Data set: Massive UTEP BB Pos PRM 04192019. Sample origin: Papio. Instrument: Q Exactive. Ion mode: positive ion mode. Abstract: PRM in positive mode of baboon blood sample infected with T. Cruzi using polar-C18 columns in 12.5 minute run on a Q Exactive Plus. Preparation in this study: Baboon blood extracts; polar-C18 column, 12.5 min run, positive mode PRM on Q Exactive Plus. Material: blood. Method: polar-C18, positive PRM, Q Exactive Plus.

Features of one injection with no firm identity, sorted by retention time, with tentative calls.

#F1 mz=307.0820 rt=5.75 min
59.0499 100 C3H7O+
81.0703 44 C6H9+
67.0548 39 C5H7+
95.0857 33 C7H11+
105.0700 32 C8H9+
70.0745 31
57.0705 29 C4H9+
55.0550 18 C4H7+
275.2025 16
289.1813 15
91.0545 14 C7H7+
69.0705 14 C5H9+
93.0701 14 C7H9+
151.1115 14
Tentative composition C15H15O7+. The call may need more than this one scan.

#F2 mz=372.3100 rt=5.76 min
67.0549 100 C5H7+
354.1738 78
114.0663 76
81.0703 71 C6H9+
93.0701 68 C7H9+
79.0545 66 C6H7+
137.0456 59
105.0697 55 C8H9+
95.0858 52 C7H11+
186.0523 52
55.0550 49 C4H7+
69.0707 48 C5H9+
209.1142 44
131.0850 44 C10H11+
Tentative composition C21H42NO4+.

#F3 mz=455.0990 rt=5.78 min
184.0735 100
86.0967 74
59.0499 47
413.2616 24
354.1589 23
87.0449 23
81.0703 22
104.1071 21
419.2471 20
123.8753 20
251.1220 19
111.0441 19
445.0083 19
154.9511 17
Fragments with one fitting formula: 104.1071 C5H14NO+, 87.0449 C4H7O2+, 86.0967 C5H12N+, 81.0703 C6H9+, 59.0499 C3H7O+. Often a marker: 104.1071 (choline); isomers are possible.

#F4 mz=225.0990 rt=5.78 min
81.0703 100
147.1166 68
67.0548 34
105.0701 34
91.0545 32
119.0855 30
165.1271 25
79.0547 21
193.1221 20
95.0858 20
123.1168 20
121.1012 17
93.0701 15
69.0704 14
Fragments with one fitting formula: 105.0701 C8H9+, 95.0858 C7H11+, 93.0701 C7H9+, 91.0545 C7H7+, 81.0703 C6H9+, 79.0547 C6H7+, 69.0704 C5H9+, 67.0548 C5H7+. Often a marker: 91.0545 (benzyl or tropylium); isomers are possible.

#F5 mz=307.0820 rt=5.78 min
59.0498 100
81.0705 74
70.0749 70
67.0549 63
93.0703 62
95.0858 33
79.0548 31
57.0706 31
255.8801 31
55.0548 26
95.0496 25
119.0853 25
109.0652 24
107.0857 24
Tentative composition C16H11N4O3+. The call may need more than this one scan.

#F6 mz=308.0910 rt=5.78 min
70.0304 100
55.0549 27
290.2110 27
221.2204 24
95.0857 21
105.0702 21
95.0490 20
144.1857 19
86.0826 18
Fragments with one fitting formula: 105.0702 C8H9+, 95.0857 C7H11+, 55.0549 C4H7+.

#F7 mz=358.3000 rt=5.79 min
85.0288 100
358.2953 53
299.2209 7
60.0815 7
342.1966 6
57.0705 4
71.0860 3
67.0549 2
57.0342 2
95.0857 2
Fragments with one fitting formula: 85.0288 C4H5O2+, 60.0815 C3H10N+. Often a marker: 85.0288 (the acylcarnitine marker); isomers are possible.

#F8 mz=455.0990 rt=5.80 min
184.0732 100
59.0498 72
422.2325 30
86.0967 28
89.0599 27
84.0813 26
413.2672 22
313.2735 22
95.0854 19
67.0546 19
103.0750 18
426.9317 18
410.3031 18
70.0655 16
Fragments with one fitting formula: 89.0599 C4H9O2+, 86.0967 C5H12N+, 84.0813 C5H10N+, 70.0655 C4H8N+, 67.0546 C5H7+, 59.0498 C3H7O+. Often a marker: 89.0599 (polyethylene glycol unit), 84.0813 (lysine or pipecolate immonium), 70.0655 (proline immonium); isomers are possible.

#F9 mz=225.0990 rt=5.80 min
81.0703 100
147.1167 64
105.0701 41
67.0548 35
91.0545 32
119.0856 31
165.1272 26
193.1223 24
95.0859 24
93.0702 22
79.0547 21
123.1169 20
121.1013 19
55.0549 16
Fragments with one fitting formula: 121.1013 C9H13+, 119.0856 C9H11+, 105.0701 C8H9+, 95.0859 C7H11+, 93.0702 C7H9+, 91.0545 C7H7+, 81.0703 C6H9+, 79.0547 C6H7+, 67.0548 C5H7+, 55.0549 C4H7+. Often a marker: 91.0545 (benzyl or tropylium); isomers are possible.

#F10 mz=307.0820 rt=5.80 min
275.2004 100
81.0705 90 C6H9+
59.0499 90 C3H7O+
67.0550 82 C5H7+
93.0701 77 C7H9+
105.0701 50 C8H9+
70.0772 46
70.0734 45
91.0546 40 C7H7+
57.0707 37 C4H9+
117.0702 34 C9H9+
79.0549 34 C6H7+
95.0857 33 C7H11+
69.0705 33 C5H9+
Tentative composition C15H15O7+. The call may need more than this one scan.

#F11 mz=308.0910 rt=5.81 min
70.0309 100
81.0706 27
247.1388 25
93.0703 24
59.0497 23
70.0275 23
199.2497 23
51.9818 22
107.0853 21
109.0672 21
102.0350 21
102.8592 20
Tentative composition C16H15NNaO4+. This ion alone may not settle the call.

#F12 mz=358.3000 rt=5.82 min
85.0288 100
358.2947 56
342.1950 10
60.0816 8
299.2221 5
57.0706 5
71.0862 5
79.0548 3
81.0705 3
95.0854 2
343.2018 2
Fragments with one fitting formula: 85.0288 C4H5O2+, 60.0816 C3H10N+, 57.0706 C4H9+. Often a marker: 85.0288 (the acylcarnitine marker); isomers are possible.

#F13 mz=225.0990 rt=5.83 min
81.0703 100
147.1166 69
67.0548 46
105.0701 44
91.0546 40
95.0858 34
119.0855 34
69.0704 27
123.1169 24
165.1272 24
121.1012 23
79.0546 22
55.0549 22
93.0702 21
Fragments with one fitting formula: 105.0701 C8H9+, 95.0858 C7H11+, 93.0702 C7H9+, 91.0546 C7H7+, 81.0703 C6H9+, 79.0546 C6H7+, 69.0704 C5H9+, 67.0548 C5H7+, 55.0549 C4H7+. Often a marker: 91.0546 (benzyl or tropylium); isomers are possible.

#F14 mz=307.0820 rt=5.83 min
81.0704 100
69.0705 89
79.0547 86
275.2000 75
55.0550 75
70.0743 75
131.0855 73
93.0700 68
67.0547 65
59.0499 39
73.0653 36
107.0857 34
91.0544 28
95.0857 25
Fragments with one fitting formula: 107.0857 C8H11+, 95.0857 C7H11+, 93.0700 C7H9+, 91.0544 C7H7+, 81.0704 C6H9+, 79.0547 C6H7+, 69.0705 C5H9+, 67.0547 C5H7+, 59.0499 C3H7O+, 55.0550 C4H7+. Often a marker: 91.0544 (benzyl or tropylium); isomers are possible. Tentative formulas, best first: C15H15O7+ (score 0.39, explains 81%); C16H11N4O3+ (score 0.12, explains 77%).

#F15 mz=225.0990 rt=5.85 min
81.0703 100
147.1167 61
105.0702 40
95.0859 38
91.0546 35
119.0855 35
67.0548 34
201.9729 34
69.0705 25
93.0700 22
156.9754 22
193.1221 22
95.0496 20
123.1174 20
Fragments with one fitting formula: 105.0702 C8H9+, 95.0859 C7H11+, 93.0700 C7H9+, 91.0546 C7H7+, 81.0703 C6H9+, 69.0705 C5H9+, 67.0548 C5H7+. Often a marker: 91.0546 (benzyl or tropylium); isomers are possible.

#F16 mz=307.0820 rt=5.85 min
81.0704 100 C6H9+
67.0549 92 C5H7+
105.0701 89 C8H9+
95.0858 87 C7H11+
91.0545 86 C7H7+
119.0856 80 C9H11+
131.0856 76 C10H11+
275.2001 74
55.0550 65 C4H7+
275.1625 61
79.0547 60 C6H7+
70.0743 58
95.0495 57 C6H7O+
145.1010 55 C11H13+
Tentative composition C15H15O7+. The call may need more than this one scan.

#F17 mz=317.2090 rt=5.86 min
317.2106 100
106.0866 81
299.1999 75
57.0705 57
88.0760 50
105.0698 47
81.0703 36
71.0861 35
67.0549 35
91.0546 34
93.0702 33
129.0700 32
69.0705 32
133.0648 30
Precursor loses H2O to 299.1999. Fragments with one fitting formula: 129.0700 C10H9+, 106.0866 C4H12NO2+, 93.0702 C7H9+, 91.0546 C7H7+, 88.0760 C4H10NO+, 81.0703 C6H9+, 71.0861 C5H11+, 69.0705 C5H9+, 67.0549 C5H7+, 57.0705 C4H9+. Often a marker: 91.0546 (benzyl or tropylium); isomers are possible. Tentative formulas, best first: C15H29N2O5+ (score 0.13, explains 96%).

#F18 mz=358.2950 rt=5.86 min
85.0288 100 C4H5O2+
358.2959 38 precursor
342.1959 24
79.0546 13 C6H7+
81.0703 13 C6H9+
67.0548 12 C5H7+
57.0706 7 C4H9+
60.0815 7 C3H10N+
91.0545 7 C7H7+
184.0731 6
95.0859 6 C7H11+
69.0704 6 C5H9+
107.0493 5 C7H7O+
71.0862 5 C5H11+
Tentative composition C20H40NO4+. Class: Fatty Acyls.

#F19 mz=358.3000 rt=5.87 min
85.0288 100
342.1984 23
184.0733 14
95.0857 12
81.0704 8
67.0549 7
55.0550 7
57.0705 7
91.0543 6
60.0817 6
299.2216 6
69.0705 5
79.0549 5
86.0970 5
Fragments with one fitting formula: 95.0857 C7H11+, 91.0543 C7H7+, 85.0288 C4H5O2+, 81.0704 C6H9+, 79.0549 C6H7+, 69.0705 C5H9+, 67.0549 C5H7+, 60.0817 C3H10N+, 57.0705 C4H9+, 55.0550 C4H7+. Often a marker: 85.0288 (the acylcarnitine marker); isomers are possible.

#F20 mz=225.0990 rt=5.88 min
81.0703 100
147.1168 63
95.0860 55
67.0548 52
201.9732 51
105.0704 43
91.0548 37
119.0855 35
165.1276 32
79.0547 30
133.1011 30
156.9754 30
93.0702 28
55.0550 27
Fragments with one fitting formula: 105.0704 C8H9+, 95.0860 C7H11+, 93.0702 C7H9+, 91.0548 C7H7+, 81.0703 C6H9+, 79.0547 C6H7+, 67.0548 C5H7+, 55.0550 C4H7+. Often a marker: 91.0548 (benzyl or tropylium); isomers are possible.

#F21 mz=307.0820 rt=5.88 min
91.0546 100 C7H7+
81.0703 100 C6H9+
145.1013 83 C11H13+
70.0767 61
93.0702 49 C7H9+
67.0549 47 C5H7+
275.1644 46
289.1801 43
275.1986 42
69.0704 41 C5H9+
109.1013 41
105.0701 40 C8H9+
119.0857 38 C9H11+
55.0549 38 C4H7+
Tentative composition C15H15O7+. The call may need more than this one scan.

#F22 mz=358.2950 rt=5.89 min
85.0287 100 C4H5O2+
358.2948 47 precursor
342.1961 40
81.0704 35 C6H9+
95.0859 29 C7H11+
93.0703 18 C7H9+
67.0548 18 C5H7+
55.0550 14 C4H7+
184.0727 14
79.0546 13 C6H7+
91.0544 10 C7H7+
131.0849 9 C10H11+
105.0704 9 C8H9+
60.0815 9 C3H10N+
The ion is C20H40NO4+. This scan alone may not settle the call.

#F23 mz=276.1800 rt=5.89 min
133.0645 100 C9H9O+
240.1395 27
258.1935 26
105.0701 24 C8H9+
91.0545 23 C7H7+
69.0702 22 C5H9+
56.9654 20
Tentative composition C13H26NO5+. This scan alone may not settle the call.

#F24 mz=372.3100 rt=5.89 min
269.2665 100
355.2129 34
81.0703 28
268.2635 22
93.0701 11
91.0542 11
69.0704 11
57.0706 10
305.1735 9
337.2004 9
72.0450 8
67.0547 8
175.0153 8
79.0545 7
Tentative composition C21H42NO4+. This scan alone may not settle the call.

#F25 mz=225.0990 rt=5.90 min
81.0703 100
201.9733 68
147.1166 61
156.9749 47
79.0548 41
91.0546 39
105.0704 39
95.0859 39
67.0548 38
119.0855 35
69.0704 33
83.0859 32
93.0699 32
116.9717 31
Fragments with one fitting formula: 105.0704 C8H9+, 95.0859 C7H11+, 93.0699 C7H9+, 91.0546 C7H7+, 83.0859 C6H11+, 81.0703 C6H9+, 79.0548 C6H7+, 69.0704 C5H9+, 67.0548 C5H7+. Often a marker: 91.0546 (benzyl or tropylium); isomers are possible.

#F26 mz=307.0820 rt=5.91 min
70.0754 100
81.0703 89 C6H9+
105.0700 84 C8H9+
93.0700 83 C7H9+
67.0546 78 C5H7+
275.1651 46
119.0855 44 C9H11+
107.0859 41 C8H11+
95.0857 40 C7H11+
57.0705 38 C4H9+
91.0546 37 C7H7+
275.1994 34
55.0550 33 C4H7+
59.0497 31 C3H7O+
Tentative composition C15H15O7+. The call may need more than this one scan.

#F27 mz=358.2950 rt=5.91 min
341.2072 100
85.0288 94 C4H5O2+
81.0704 59 C6H9+
93.0702 44 C7H9+
79.0546 20 C6H7+
91.0544 19 C7H7+
342.1967 19
109.1016 19 C8H13+
95.0856 19 C7H11+
323.1975 18
131.9748 16
67.0548 16 C5H7+
137.0458 16
131.0857 15 C10H11+
Tentative composition C20H40NO4+.

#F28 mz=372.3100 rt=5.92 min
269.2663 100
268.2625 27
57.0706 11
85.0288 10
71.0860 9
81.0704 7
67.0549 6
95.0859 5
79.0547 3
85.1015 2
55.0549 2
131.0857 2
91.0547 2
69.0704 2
Tentative composition C21H42NO4+. This scan alone may not settle the call.

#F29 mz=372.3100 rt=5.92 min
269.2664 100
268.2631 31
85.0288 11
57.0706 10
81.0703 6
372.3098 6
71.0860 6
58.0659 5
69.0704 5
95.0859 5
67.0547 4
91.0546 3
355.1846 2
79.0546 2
Tentative composition C21H42NO4+. This scan alone may not settle the call.
